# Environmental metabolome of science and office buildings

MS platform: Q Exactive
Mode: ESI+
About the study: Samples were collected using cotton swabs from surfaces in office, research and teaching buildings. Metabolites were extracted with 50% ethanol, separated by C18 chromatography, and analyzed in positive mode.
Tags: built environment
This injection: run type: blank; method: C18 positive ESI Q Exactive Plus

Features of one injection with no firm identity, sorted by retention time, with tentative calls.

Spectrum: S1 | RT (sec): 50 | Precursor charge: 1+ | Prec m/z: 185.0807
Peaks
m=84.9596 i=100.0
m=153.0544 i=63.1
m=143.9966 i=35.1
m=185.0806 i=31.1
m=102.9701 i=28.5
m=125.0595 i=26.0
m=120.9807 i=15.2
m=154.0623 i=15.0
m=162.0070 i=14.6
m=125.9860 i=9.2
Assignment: C9H13O4+; most likely C9H12O4 as [M+H]+. No structure assigned. Much of the strong signal is not assigned to this ion.

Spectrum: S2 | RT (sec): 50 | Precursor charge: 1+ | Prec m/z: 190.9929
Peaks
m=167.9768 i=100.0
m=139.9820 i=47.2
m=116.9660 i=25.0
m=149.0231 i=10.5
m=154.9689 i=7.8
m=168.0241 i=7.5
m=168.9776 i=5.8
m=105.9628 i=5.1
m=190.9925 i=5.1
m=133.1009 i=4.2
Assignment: Likely inorganic or metal-containing ion.

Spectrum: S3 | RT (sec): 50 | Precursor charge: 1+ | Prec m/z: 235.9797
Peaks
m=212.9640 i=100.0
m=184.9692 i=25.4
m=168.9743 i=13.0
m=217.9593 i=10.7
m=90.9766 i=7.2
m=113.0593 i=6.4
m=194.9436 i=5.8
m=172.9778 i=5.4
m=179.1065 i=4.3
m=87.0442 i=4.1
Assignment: Likely inorganic or metal-containing ion.

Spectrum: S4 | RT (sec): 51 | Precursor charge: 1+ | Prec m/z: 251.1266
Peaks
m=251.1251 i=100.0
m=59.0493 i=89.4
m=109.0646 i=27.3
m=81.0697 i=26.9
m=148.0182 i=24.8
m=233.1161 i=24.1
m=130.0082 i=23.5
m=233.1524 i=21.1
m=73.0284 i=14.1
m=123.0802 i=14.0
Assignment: Neutral losses: H2O to 233.1161. By mass alone: 123.0802 C8H11O+, 109.0646 C7H9O+, 81.0697 C6H9+, 73.0284 C3H5O2+, 59.0493 C3H7O+. Formula candidates: C14H19O4+ (63% of fragment height). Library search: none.

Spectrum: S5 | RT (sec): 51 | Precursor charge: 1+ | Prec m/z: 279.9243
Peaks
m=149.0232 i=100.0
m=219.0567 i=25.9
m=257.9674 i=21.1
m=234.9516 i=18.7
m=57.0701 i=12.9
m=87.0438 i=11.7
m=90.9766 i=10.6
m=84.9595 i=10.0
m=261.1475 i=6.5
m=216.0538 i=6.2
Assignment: Likely inorganic or metal-containing ion. This scan alone may not settle the call.

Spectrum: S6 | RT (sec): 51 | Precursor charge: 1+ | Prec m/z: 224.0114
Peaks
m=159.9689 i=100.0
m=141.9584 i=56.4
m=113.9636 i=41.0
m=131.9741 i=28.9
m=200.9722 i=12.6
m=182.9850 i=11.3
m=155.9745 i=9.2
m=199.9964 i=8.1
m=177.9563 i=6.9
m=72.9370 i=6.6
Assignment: Likely inorganic or metal-containing ion.

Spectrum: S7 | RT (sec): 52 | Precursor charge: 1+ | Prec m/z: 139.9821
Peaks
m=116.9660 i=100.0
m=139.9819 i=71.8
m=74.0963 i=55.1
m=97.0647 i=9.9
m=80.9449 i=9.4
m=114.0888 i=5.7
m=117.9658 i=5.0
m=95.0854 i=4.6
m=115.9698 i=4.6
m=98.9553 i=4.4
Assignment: Likely inorganic or metal-containing ion. This scan alone may not settle the call.

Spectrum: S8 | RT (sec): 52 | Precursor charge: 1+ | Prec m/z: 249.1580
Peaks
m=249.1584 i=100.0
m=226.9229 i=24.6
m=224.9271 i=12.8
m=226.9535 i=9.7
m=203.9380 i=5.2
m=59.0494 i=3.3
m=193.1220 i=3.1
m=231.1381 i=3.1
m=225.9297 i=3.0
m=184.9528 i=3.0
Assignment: Tentative composition C12H22N2NaO2+. This ion alone may not settle the call.
